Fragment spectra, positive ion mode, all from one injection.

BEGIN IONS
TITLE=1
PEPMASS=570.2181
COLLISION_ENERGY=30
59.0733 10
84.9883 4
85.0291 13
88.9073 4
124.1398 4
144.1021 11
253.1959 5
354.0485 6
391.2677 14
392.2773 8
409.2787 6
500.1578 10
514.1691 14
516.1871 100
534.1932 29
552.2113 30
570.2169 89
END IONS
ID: Neutral losses: 3 H2O to 516.1871. Fragments with one fitting formula: 144.1021 C7H14NO2+. No formula scored well. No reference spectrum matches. Retention 13.3 min.

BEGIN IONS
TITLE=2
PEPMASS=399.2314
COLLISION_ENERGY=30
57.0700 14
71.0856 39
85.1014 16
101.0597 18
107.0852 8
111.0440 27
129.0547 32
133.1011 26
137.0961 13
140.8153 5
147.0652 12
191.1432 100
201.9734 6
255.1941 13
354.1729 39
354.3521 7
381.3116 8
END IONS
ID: Neutral losses: C2H7N to 354.1729. Candidate ion formulas, none certain: C20H35N2O4S+ 0.84. Top candidate: [M+H]+ of C20H34N2O4S. If C20H35N2O4S+: peaks explained: 354.1729 C18H28NO4S+, 191.1432 C13H19O+, 147.0652 C6H11O4+, 137.0961 C9H13O+, 133.1011 C10H13+, 129.0547 C6H9O3+, 111.0440 C6H7O2+, 107.0852 C8H11+, 101.0597 C5H9O2+, 85.1014 C6H13+, 71.0856 C5H11+, 57.0700 C4H9+. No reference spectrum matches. Retention 13.3 min.

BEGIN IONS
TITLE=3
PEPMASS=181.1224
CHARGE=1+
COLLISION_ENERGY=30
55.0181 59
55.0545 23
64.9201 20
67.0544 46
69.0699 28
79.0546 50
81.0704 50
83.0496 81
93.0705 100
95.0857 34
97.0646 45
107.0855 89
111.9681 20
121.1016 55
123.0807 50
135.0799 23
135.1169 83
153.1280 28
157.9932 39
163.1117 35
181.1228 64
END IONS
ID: The ion is C11H17O2+. A better scan would help confirm this. Estimated probability 0.98. Retention 13.3 min.
Peaks:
- 181.1228 precursor
- 163.1117 C11H15O+ (loss of H2O)
- 153.1280 C10H17O+ (loss of CO)
- 135.1169 C10H15+ (loss of CH2O2)
- 135.0799 C9H11O+ (loss of C2H6O)
- 123.0807 C8H11O+ (loss of C3H6O)
- 121.1016 C9H13+ (loss of C2H4O2)
- 107.0855 C8H11+ (loss of C3H6O2)
- 97.0646 C6H9O+ (loss of C5H8O)
- 95.0857 C7H11+ (loss of C4H6O2)
- 93.0705 C7H9+ (loss of C4H8O2)
- 83.0496 C5H7O+ (loss of C6H10O)
- 81.0704 C6H9+ (loss of C5H8O2)
- 79.0546 C6H7+ (loss of C5H10O2)
- 69.0699 C5H9+ (loss of C6H8O2)
- 67.0544 C5H7+ (loss of C6H10O2)
- 55.0545 C4H7+ (loss of C7H10O2)
- 55.0181 C3H3O+ (loss of C8H14O)

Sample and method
Instrument: Thermo Q Exactive Orbitrap
This injection: run type: pooled QC; material: Feces; chromatography: Reversed phase; Thermo Hypersil GOLD aQ (100 x 2.1mm,1.9um)
Data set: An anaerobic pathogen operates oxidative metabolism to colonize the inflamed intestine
